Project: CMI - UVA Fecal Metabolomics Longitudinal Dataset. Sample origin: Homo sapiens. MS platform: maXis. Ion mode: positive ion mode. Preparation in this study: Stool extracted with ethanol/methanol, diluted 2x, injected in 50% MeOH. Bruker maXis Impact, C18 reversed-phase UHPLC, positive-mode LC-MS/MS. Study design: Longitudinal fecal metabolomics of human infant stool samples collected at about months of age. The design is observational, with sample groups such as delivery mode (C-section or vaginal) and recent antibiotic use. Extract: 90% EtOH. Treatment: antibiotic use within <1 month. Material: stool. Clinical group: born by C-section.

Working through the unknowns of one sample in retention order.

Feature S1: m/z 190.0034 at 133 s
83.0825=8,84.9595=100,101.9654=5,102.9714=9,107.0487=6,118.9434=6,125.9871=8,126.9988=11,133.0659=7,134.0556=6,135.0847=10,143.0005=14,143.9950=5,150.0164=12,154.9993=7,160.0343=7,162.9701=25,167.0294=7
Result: Likely inorganic or metal-containing ion. A better scan would help confirm this. (p = 0.77)

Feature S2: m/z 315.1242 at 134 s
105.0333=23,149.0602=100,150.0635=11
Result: Tentative composition C18H19O5+. This ion alone may not settle the call. (p = 0.83).
Peak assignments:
  m/z 105.0333 C7H5O+
  m/z 149.0602 C9H9O2+

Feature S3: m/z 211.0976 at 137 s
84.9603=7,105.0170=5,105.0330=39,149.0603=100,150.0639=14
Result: [M+H]+ of C11H14O4, probably 2-(2-Hydroxyethoxy)ethyl benzoate, O=C(OCCOCCO)c1ccccc1. Likely class: Benzene and substituted derivatives. A better scan would help confirm this. (p = 0.77).
Peak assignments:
  m/z 105.0330 C7H5O+ benzoyl
  m/z 149.0603 C9H9O2+ (piece *CCOC(=O)c1ccccc1)
Structure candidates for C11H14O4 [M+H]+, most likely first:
  2-(2-Hydroxyethoxy)ethyl benzoate, O=C(OCCOCCO)c1ccccc1: 0.77
  other: 0.23

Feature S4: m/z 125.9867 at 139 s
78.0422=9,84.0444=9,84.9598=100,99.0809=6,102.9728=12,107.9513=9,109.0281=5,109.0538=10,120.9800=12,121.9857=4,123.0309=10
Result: Probably not a sample metabolite as such: calcium adduct ion, CaC3H4NO2+. (p = 0.65)

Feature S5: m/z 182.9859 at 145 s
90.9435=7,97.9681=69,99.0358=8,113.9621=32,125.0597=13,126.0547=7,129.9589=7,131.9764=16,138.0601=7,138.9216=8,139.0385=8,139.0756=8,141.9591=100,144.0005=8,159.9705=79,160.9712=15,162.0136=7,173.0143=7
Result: Likely inorganic or metal-containing ion. (p = 0.80)

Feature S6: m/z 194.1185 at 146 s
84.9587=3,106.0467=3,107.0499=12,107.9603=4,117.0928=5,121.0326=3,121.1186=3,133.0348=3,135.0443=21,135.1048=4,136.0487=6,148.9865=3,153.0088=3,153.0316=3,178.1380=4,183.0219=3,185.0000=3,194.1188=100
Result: C11H16NO2+; most likely C11H15NO2 as [M+H]+. No structure assigned.

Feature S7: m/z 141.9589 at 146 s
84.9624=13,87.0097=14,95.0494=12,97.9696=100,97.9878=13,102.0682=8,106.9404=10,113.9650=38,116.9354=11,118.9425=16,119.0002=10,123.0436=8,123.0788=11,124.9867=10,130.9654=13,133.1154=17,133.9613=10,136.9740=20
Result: Likely inorganic or metal-containing ion. A better scan would help confirm this. (p = 0.77)

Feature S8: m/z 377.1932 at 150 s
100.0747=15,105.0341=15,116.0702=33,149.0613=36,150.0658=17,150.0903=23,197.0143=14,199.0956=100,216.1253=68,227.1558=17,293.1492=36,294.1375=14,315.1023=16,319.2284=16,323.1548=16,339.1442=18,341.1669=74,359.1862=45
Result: Tentative composition C16H29N2O8+. A better scan would help confirm this.

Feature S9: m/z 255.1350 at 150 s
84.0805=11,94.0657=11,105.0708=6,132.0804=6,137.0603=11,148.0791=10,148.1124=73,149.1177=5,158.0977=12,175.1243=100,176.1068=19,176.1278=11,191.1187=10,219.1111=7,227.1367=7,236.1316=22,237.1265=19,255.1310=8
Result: Tentatively pyrraline, NC(CCCCn1c(C=O)ccc1CO)C(=O)O (C12H18N2O4, [M+H]+). Likely class: Carboxylic acids and derivatives. (p = 0.67).
Peak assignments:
  m/z 84.0805 C5H10N+
  m/z 94.0657 C6H8N+
  m/z 105.0708 C8H9+
  m/z 132.0804 C9H10N+
  m/z 137.0603 C8H9O2+
  m/z 148.1124 C10H14N+
  m/z 158.0977 C11H12N+ (loss of CH7NO4)
  m/z 175.1243 C11H15N2+ (loss of CH4O4)
  m/z 176.1068 C11H14NO+ (loss of CH5NO3)
  m/z 191.1187 C11H15N2O+ (loss of CH2O2 + H2O)
  m/z 237.1265 C12H17N2O3+ (loss of H2O)
Structure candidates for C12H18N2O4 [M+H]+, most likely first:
  pyrraline, NC(CCCCn1c(C=O)ccc1CO)C(=O)O: 0.67
  NC(CCCCc1cc(CO)[nH]c1C=O)C(=O)O: 0.04
  other: 0.29

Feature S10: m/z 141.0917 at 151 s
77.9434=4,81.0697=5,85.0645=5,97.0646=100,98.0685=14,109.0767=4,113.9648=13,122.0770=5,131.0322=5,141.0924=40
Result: The ion is C8H13O2+. A better scan would help confirm this. (p = 0.97).
Peak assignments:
  m/z 81.0697 C6H9+ (loss of C2H4O2)
  m/z 85.0645 C5H9O+ (loss of C3H4O)
  m/z 97.0646 C6H9O+ (loss of C2H4O)
  m/z 141.0924 precursor

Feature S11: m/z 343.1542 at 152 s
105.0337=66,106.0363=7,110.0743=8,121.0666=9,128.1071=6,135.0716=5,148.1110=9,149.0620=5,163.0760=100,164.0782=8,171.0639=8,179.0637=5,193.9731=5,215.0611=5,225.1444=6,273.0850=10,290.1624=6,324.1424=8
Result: Likely Di(propylene glycol) dibenzoate, CC(COCC(C)OC(=O)c1ccccc1)OC(=O)c1ccccc1 or a close isomer (C20H22O5, [M+H]+). Likely class: Benzene and substituted derivatives. (p = 0.75).
Peak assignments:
  m/z 105.0337 C7H5O+
  m/z 121.0666 C8H9O+
  m/z 163.0760 C10H11O2+
Structure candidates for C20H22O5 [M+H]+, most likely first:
  Di(propylene glycol) dibenzoate, CC(COCC(C)OC(=O)c1ccccc1)OC(=O)c1ccccc1: 0.43
  2-(2-benzoyloxypropoxy)propyl benzoate, CC(COC(=O)c1ccccc1)OCC(C)OC(=O)c1ccccc1: 0.22
  3-(3-benzoyloxypropoxy)propyl benzoate, O=C(OCCCOCCCOC(=O)c1ccccc1)c1ccccc1: 0.10
  other: 0.25

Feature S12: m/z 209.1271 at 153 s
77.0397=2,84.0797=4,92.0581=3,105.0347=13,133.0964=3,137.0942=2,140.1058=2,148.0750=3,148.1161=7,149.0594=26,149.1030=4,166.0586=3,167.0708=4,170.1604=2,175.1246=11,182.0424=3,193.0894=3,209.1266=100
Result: [M+Na]+ of C9H18N2O2; a weak lead is N-(5-acetamidopentyl)acetamide, CC(=O)NCCCCCNC(C)=O or something close to it. This ion alone may not settle the call. (p = 0.56).
Peak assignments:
  m/z 77.0397 C6H5+
  m/z 105.0347 C7H5O+
  m/z 137.0942 C7H14NaO+ (loss of C2H4N2O)
  m/z 140.1058 C6H15NNaO+ (loss of C3H3NO)
  m/z 148.0750 C7H11NNaO+ (loss of C2H7NO)
  m/z 149.0594 C7H10NaO2+ (loss of C2H8N2)
  m/z 209.1266 precursor

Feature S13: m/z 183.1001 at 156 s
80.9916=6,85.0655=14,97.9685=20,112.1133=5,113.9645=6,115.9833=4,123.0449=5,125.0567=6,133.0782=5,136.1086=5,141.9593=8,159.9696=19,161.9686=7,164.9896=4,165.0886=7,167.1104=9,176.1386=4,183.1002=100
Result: Losses from the precursor: H2O to 165.0886. No formula scored well. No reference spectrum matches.

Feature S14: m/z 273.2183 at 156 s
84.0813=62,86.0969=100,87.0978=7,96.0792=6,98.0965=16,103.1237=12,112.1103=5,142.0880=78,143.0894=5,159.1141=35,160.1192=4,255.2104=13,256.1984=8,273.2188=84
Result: C14H29N2O3+; most likely C14H28N2O3 as [M+H]+. No structure assigned. (p = 0.87).
Peak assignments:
  m/z 84.0813 C5H10N+
  m/z 86.0969 C5H12N+
  m/z 98.0965 C6H12N+
  m/z 103.1237 C5H15N2+
  m/z 142.0880 C7H12NO2+
  m/z 159.1141 C7H15N2O2+
  m/z 273.2188 precursor

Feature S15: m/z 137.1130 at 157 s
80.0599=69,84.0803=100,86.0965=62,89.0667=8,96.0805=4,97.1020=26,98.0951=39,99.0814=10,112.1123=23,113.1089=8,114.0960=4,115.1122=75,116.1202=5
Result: No formula scored well. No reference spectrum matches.

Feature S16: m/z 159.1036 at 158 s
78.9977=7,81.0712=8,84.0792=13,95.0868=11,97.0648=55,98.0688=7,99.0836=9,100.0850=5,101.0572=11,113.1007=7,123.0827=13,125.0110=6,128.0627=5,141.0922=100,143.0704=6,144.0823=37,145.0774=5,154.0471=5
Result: Losses from the precursor: H2O to 141.0922, 2 H2O to 123.0827, CH2O2 + H2O to 95.0868. By mass alone: 95.0868 C7H11+, 81.0712 C6H9+. No formula scored well. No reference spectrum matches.

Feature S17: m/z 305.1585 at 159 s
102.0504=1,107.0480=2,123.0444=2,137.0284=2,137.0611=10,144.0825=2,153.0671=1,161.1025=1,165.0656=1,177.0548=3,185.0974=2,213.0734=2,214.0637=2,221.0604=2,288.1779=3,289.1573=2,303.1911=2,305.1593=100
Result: No formula scored well. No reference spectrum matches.

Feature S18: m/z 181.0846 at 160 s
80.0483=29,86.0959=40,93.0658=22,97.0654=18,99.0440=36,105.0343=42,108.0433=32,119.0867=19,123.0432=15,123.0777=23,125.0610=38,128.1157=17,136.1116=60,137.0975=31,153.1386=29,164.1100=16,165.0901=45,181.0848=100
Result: No formula scored well. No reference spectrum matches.

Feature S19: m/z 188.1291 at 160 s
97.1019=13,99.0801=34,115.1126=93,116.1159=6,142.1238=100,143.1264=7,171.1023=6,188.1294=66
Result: Tentatively 2-amino-4-oxononanoic acid, CCCCCC(=O)CC(N)C(=O)O (C9H17NO3, [M+H]+). Likely class: Carboxylic acids and derivatives. (p = 0.64).
Peak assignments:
  m/z 97.1019 C7H13+ (loss of C2H5NO3)
  m/z 99.0801 C6H11O+ (loss of C3H7NO2)
  m/z 115.1126 C7H15O+ (loss of C2H3NO2)
  m/z 142.1238 C8H16NO+ (loss of CH2O2)
  m/z 171.1023 C9H15O3+ (loss of NH3)
  m/z 188.1294 precursor
Structure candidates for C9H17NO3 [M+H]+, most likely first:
  2-amino-4-oxononanoic acid, CCCCCC(=O)CC(N)C(=O)O: 0.64
  other: 0.36

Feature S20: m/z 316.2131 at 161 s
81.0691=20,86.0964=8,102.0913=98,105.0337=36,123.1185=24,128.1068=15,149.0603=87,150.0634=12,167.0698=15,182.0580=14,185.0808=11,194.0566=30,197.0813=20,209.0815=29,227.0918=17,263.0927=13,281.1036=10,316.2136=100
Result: The ion is C16H30NO5+. A better scan would help confirm this. (p = 0.92).
Peak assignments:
  m/z 81.0691 C6H9+
  m/z 86.0964 C5H12N+
  m/z 102.0913 C5H12NO+
  m/z 105.0337 C7H5O+
  m/z 123.1185 C9H15+
  m/z 128.1068 C7H14NO+
  m/z 149.0603 C9H9O2+
  m/z 167.0698 C9H11O3+
  m/z 185.0808 C9H13O4+

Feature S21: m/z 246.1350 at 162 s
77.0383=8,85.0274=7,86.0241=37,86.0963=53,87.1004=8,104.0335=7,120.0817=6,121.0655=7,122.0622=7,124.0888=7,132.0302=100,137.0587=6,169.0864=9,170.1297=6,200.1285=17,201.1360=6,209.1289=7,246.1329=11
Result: C11H20NO5+; most likely C11H19NO5 as [M+H]+. No structure assigned. Likely class: Carboxylic acids and derivatives. (p = 0.77).
Peak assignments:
  m/z 77.0383 C6H5+
  m/z 86.0241 C3H4NO2+
  m/z 86.0963 C5H12N+
  m/z 104.0335 C3H6NO3+
  m/z 120.0817 C8H10N+
  m/z 121.0655 C8H9O+
  m/z 132.0302 C4H6NO4+
  m/z 169.0864 C9H13O3+ (loss of C2H7NO2)
  m/z 200.1285 C10H18NO3+ (loss of CH2O2)
  m/z 246.1329 precursor
Structure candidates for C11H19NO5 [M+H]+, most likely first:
  2-(4-carboxybutanoylamino)-4-methylpentanoic acid, CC(C)CC(NC(=O)CCCC(=O)O)C(=O)O: 0.12
  CC(=O)C(C)(CO)C(=O)NC(C(=O)O)C(C)C (in silico): 0.03
  other: 0.85

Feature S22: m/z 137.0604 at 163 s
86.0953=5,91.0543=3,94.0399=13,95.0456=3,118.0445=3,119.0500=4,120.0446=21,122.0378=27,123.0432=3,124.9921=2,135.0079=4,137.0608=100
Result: Losses from the precursor: H2O to 119.0500, CH2O2 to 91.0543. By mass alone: 91.0543 C7H7+. No formula scored well. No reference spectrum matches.

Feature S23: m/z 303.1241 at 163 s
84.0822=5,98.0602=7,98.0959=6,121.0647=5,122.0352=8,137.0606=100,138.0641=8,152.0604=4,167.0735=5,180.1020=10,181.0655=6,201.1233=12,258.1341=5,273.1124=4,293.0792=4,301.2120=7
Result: C17H19O5+; most likely C17H18O5 as [M+H]+. No structure assigned. (p = 0.83).
Peak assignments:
  m/z 121.0647 C8H9O+
  m/z 137.0606 C8H9O2+
  m/z 181.0655 C13H9O+
  m/z 273.1124 C16H17O4+ (loss of CH2O)

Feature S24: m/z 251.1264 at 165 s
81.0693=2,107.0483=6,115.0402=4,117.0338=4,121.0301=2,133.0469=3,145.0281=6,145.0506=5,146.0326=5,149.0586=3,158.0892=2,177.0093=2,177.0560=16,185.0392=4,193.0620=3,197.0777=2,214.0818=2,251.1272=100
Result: Tentative composition C12H20NaO4+. This ion alone may not settle the call.

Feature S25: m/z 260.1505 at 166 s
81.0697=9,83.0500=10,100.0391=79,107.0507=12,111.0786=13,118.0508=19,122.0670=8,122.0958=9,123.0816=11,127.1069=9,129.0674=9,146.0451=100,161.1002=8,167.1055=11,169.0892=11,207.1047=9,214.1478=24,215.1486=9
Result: Tentative composition C12H22NO5+. (p = 0.79).
Peak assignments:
  m/z 81.0697 C6H9+
  m/z 83.0500 C5H7O+
  m/z 100.0391 C4H6NO2+
  m/z 107.0507 C7H7O+
  m/z 118.0508 C4H8NO3+
  m/z 122.0958 C8H12N+
  m/z 123.0816 C8H11O+
  m/z 146.0451 C5H8NO4+
